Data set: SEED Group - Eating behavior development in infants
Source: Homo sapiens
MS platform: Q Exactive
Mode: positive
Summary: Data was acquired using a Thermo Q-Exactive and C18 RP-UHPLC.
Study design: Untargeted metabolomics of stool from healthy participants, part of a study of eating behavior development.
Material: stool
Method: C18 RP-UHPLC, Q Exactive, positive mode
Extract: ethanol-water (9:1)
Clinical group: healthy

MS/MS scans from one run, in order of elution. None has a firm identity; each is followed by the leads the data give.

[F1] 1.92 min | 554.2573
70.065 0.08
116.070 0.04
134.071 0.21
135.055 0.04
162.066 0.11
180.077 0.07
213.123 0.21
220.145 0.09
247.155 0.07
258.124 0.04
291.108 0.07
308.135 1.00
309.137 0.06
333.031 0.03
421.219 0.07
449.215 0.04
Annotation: Low-mass fragments fit 134.071 C7H8N3+, 70.065 C4H8N+. No confident formula. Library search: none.

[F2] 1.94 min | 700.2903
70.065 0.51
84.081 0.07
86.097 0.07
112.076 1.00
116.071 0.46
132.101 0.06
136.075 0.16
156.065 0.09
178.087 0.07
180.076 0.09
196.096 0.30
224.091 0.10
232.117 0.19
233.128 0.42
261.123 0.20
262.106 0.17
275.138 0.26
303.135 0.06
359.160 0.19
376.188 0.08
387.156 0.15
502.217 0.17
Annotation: Low-mass fragments fit 156.065 C7H10NO3+, 116.071 C5H10NO2+, 112.076 C6H10NO+, 86.097 C5H12N+, 84.081 C5H10N+, 70.065 C4H8N+. Possible markers: 70.065 (proline immonium). No confident formula. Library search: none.

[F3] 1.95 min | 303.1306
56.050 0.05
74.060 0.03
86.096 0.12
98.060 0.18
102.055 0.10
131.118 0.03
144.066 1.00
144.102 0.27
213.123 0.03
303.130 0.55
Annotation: Low-mass fragments fit 144.102 C7H14NO2+, 144.066 C6H10NO3+, 102.055 C4H8NO2+, 98.060 C5H8NO+, 86.096 C5H12N+. No confident formula. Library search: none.

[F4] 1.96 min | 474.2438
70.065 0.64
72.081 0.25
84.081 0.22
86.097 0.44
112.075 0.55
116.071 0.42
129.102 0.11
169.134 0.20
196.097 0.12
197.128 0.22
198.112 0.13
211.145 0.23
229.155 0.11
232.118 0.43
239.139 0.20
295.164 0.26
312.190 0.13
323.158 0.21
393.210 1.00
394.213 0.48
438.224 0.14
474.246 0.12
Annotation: Mass differences fit 2 H2O to 438.224, C6H10O5 to 312.190. Low-mass fragments fit 169.134 C9H17N2O+, 129.102 C6H13N2O+, 116.071 C5H10NO2+, 112.075 C6H10NO+, 86.097 C5H12N+, 84.081 C5H10N+, 72.081 C4H10N+, 70.065 C4H8N+. Possible markers: 86.097 (leucine or isoleucine immonium), 84.081 (lysine or pipecolate immonium), 70.065 (proline immonium). Candidate ion formulas, none certain: C21H36N3O9+ 0.45. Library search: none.

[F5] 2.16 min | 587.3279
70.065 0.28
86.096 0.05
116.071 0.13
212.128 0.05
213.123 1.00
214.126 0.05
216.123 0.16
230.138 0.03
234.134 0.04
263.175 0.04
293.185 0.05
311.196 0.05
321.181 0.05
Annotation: Low-mass fragments fit 116.071 C5H10NO2+, 86.096 C5H12N+, 70.065 C4H8N+. Possible markers: 70.065 (proline immonium). Candidate ion formulas, none certain: C27H47N4O10+ 0.18. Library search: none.

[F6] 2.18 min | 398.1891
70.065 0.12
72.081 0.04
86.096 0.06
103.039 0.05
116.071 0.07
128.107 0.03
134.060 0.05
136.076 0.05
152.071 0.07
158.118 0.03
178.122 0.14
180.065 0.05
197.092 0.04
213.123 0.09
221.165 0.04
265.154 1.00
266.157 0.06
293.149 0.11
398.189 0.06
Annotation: Low-mass fragments fit 152.071 C8H10NO2+, 136.076 C8H10NO+, 116.071 C5H10NO2+, 103.039 C4H7O3+, 86.096 C5H12N+, 70.065 C4H8N+. Candidate ion formulas, none certain: C16H29N3NaO7+ 0.18. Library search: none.

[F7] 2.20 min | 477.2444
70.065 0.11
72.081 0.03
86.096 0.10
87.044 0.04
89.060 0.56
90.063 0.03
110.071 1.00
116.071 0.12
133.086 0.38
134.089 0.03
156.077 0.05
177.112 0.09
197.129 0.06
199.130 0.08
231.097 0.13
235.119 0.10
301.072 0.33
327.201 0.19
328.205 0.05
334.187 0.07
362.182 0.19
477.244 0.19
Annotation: Ion C22H33N6O6+, likely [M+H]+ of C22H32N6O6; structure open. This scan alone may not settle the call.
Peaks:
  477.244 = precursor
  362.182 = C17H24N5O4+
  334.187 = C16H24N5O3+
  235.119 = C11H15N4O2+
  231.097 = C9H15N2O5+
  199.130 = C7H15N6O+
  197.129 = C10H17N2O2+
  156.077 = C6H10N3O2+
  116.071 = C5H10NO2+
  110.071 = C5H8N3+
  86.096 = C5H12N+
  70.065 = C4H8N+
Chance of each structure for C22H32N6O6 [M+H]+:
  CC(C)CC(NC(=O)C1CCC(=O)N1)C(=O)NC(Cc1cnc[nH]1)C(=O)N1CCCC1C(=O)O (in silico) (7%)
  CCC(C)C(NC(=O)C1CCC(=O)N1)C(=O)NC(Cc1cnc[nH]1)C(=O)N1CCCC1C(=O)O (in silico) (6%)
  none of these (87%)

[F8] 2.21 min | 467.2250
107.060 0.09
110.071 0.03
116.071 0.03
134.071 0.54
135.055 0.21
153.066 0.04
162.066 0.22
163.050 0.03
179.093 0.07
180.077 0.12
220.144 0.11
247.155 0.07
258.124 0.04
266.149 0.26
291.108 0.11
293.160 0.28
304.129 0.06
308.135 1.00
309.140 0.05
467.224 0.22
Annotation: Low-mass fragments fit 134.071 C7H8N3+, 107.060 C6H7N2+. Candidate ion formulas, none certain: C20H31N6O7+ 0.47. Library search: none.

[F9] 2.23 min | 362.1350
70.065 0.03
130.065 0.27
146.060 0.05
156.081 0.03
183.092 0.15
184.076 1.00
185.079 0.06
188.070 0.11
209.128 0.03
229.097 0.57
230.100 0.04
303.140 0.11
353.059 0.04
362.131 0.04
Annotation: Low-mass fragments fit 130.065 C9H8N+. Possible markers: 130.065 (indole methylene). Candidate ion formulas, none certain: C17H20N3O6+ 0.39; C13H26NNaO7P+ 0.16. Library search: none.

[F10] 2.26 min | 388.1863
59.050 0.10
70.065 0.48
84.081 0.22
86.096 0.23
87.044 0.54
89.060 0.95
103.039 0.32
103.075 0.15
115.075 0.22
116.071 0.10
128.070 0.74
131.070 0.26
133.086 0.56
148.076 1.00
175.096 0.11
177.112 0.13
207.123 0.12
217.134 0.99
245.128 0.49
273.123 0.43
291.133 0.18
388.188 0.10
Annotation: Candidate ion formulas, none certain: C20H26N3O5+ 0.78. If right, neutral C20H25N3O5, [M+H]+. If C20H26N3O5+: fragments: 291.133 C15H19N2O4+, 273.123 C15H17N2O3+, 245.128 C14H17N2O2+, 217.134 C13H17N2O+, 207.123 C9H19O5+, 175.096 C8H15O4+, 148.076 C9H10NO+, 131.070 C6H11O3+, 128.070 C6H10NO2+, 116.071 C5H10NO2+, 115.075 C6H11O2+, 103.075 C5H11O2+, 103.039 C4H7O3+, 87.044 C4H7O2+, 86.096 C5H12N+, 84.081 C5H10N+, 70.065 C4H8N+, 59.050 C3H7O+. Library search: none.

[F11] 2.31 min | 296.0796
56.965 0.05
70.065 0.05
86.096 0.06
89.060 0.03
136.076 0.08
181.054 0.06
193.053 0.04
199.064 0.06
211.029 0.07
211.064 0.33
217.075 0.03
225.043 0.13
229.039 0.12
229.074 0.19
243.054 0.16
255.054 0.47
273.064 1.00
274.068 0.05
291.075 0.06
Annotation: Low-mass fragments fit 136.076 C8H10NO+, 86.096 C5H12N+, 70.065 C4H8N+. No confident formula. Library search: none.

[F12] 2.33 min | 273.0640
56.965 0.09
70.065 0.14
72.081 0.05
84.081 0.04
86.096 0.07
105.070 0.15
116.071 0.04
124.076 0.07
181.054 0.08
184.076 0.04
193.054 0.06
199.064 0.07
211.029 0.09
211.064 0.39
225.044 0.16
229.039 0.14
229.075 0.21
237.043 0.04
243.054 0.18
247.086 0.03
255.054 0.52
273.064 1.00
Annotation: Mass differences fit H2O to 255.054, CH2O to 243.054, CO2 to 229.075, C2H2O3 to 199.064. Low-mass fragments fit 124.076 C7H10NO+, 116.071 C5H10NO2+, 105.070 C8H9+, 86.096 C5H12N+, 84.081 C5H10N+, 72.081 C4H10N+, 70.065 C4H8N+. Possible markers: 70.065 (proline immonium). No confident formula. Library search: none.

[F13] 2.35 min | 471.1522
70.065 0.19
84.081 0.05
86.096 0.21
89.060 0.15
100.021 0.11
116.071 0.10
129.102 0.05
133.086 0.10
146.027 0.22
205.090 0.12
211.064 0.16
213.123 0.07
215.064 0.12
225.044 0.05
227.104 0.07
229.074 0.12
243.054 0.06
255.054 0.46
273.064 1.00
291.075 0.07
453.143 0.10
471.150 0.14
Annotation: Low-mass fragments fit 116.071 C5H10NO2+, 89.060 C4H9O2+, 86.096 C5H12N+, 84.081 C5H10N+, 70.065 C4H8N+. Possible markers: 86.096 (leucine or isoleucine immonium), 70.065 (proline immonium). No confident formula. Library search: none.

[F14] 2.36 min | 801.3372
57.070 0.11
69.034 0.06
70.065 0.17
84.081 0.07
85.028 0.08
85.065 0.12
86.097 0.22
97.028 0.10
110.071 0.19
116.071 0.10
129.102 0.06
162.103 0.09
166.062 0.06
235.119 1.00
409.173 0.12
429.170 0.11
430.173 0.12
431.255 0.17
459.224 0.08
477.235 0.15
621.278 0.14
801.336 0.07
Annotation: Low-mass fragments fit 162.103 C9H12N3+, 129.102 C6H13N2O+, 116.071 C5H10NO2+, 110.071 C5H8N3+, 97.028 C5H5O2+, 86.097 C5H12N+, 85.065 C5H9O+, 85.028 C4H5O2+, 84.081 C5H10N+, 70.065 C4H8N+, 69.034 C4H5O+, 57.070 C4H9+. Possible markers: 110.071 (histidine immonium), 86.097 (leucine or isoleucine immonium), 70.065 (proline immonium). No confident formula. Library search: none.

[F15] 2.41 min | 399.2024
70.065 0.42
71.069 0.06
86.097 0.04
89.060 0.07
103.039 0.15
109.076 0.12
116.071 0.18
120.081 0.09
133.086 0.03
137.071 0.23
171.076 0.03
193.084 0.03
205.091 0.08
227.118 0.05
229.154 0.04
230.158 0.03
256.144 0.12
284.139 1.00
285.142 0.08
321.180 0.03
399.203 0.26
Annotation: Ion C21H27N4O4+, likely [M+H]+ of C21H26N4O4; structure open.
Peaks:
  399.203 = precursor
  284.139 = C16H18N3O2+
  256.144 = C15H18N3O+
  229.154 = C11H21N2O3+
  227.118 = C14H15N2O+
  137.071 = C7H9N2O+
  120.081 = C8H10N+
  116.071 = C5H10NO2+
  109.076 = C6H9N2+
  103.039 = C4H7O3+
  86.097 = C5H12N+
  70.065 = C4H8N+
Chance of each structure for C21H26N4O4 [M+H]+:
  O=C(NC(Cc1c[nH]c2ccccc12)C(=O)N1CCCC1C(=O)O)C1CCCN1 (33%)
  none of these (67%)

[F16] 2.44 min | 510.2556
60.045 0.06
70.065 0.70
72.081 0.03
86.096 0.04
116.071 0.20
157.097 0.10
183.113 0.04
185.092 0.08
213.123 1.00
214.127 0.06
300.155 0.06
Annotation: Tentative composition C23H36N5O8+.
Peaks:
  300.155 = C13H22N3O5+
  213.123 = C10H17N2O3+
  185.092 = C8H13N2O3+
  157.097 = C7H13N2O2+
  116.071 = C5H10NO2+
  70.065 = C4H8N+
  60.045 = C2H6NO+

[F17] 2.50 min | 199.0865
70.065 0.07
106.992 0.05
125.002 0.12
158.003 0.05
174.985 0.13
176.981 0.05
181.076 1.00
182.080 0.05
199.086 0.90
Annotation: Tentative composition C12H11N2O+. The call may need more than this one scan.
Peaks:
  199.086 = precursor
  181.076 = C12H9N2+

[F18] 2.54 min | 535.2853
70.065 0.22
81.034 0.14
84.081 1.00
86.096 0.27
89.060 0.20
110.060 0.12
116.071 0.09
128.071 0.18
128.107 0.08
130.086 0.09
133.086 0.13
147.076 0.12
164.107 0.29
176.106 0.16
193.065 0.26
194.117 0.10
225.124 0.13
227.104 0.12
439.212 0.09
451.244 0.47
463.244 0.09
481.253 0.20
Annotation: Mass differences fit 3 H2O to 481.253. Candidate ion formulas, none certain: C24H43N2O11+ 0.82. If right, neutral C24H42N2O11, [M+H]+. If C24H43N2O11+: assigned ions: 481.253 C24H37N2O8+, 463.244 C24H35N2O7+, 451.244 C23H35N2O7+, 225.124 C11H17N2O3+, 194.117 C11H16NO2+, 193.065 C14H9O+, 176.106 C11H14NO+, 164.107 C10H14NO+, 147.076 C5H11N2O3+, 130.086 C6H12NO2+, 128.107 C7H14NO+, 128.071 C6H10NO2+, 116.071 C5H10NO2+, 110.060 C6H8NO+, 89.060 C4H9O2+, 86.096 C5H12N+, 84.081 C5H10N+, 81.034 C5H5O+, 70.065 C4H8N+. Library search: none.

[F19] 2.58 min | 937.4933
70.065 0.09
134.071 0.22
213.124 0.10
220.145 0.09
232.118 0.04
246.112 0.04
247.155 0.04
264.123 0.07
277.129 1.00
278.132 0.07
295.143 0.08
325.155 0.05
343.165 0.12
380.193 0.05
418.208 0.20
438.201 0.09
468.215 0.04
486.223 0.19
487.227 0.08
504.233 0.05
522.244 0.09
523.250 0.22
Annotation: Low-mass fragments fit 134.071 C7H8N3+, 70.065 C4H8N+. No confident formula. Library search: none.

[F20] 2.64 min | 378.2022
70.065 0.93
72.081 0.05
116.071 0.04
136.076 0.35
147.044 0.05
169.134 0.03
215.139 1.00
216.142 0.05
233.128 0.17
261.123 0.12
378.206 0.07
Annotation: [M+H]+ of C19H27N3O5; a weak lead is Tyr-Pro-Val, CC(C)C(NC(=O)C1CCCN1C(=O)C(N)Cc1ccc(O)cc1)C(=O)O or something close to it. Class: Carboxylic acids and derivatives.
Peaks:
  378.206 = precursor
  261.123 = C14H17N2O3+
  233.128 = C13H17N2O2+
  215.139 = C10H19N2O3+
  147.044 = C9H7O2+
  136.076 = C8H10NO+
  116.071 = C5H10NO2+
  72.081 = C4H10N+
  70.065 = C4H8N+
Chance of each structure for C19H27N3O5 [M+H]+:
  Tyr-Pro-Val, CC(C)C(NC(=O)C1CCCN1C(=O)C(N)Cc1ccc(O)cc1)C(=O)O (70%)
  none of these (30%)

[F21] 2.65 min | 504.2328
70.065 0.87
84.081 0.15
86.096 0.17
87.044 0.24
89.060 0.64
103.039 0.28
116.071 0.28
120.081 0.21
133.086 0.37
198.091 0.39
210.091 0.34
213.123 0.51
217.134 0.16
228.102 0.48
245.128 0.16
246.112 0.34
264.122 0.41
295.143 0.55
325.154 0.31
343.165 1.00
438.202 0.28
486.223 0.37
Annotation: Tentative composition C25H34N3O8+. Another ion of the same compound would help confirm this.
Peaks:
  486.223 = C25H32N3O7+
  438.202 = C24H28N3O5+
  343.165 = C19H23N2O4+
  325.154 = C19H21N2O3+
  295.143 = C18H19N2O2+
  264.122 = C14H18NO4+
  246.112 = C14H16NO3+
  245.128 = C14H17N2O2+
  228.102 = C14H14NO2+
  217.134 = C13H17N2O+
  213.123 = C10H17N2O3+
  210.091 = C14H12NO+
  198.091 = C13H12NO+
  120.081 = C8H10N+
  116.071 = C5H10NO2+
  103.039 = C4H7O3+
  89.060 = C4H9O2+
  87.044 = C4H7O2+
  86.096 = C5H12N+
  84.081 = C5H10N+
  70.065 = C4H8N+

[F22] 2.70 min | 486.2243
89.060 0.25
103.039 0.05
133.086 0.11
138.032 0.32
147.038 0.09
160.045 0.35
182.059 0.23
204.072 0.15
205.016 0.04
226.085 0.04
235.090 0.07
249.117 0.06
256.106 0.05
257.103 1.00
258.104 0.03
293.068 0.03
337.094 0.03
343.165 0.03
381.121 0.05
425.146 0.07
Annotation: Low-mass fragments fit 103.039 C4H7O3+, 89.060 C4H9O2+. Possible markers: 89.060 (polyethylene glycol unit). No confident formula. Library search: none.
